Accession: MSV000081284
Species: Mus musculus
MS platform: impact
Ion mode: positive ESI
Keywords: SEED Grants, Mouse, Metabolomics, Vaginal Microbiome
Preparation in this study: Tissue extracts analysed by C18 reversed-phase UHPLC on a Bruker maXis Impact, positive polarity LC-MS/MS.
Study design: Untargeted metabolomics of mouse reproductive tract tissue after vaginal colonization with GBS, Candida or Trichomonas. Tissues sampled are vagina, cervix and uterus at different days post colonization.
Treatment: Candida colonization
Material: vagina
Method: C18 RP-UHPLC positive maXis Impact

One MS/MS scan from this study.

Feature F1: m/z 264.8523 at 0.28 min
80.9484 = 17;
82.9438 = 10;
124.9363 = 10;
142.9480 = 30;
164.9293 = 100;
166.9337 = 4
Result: Likely inorganic or metal-containing ion. Estimated probability 0.65.
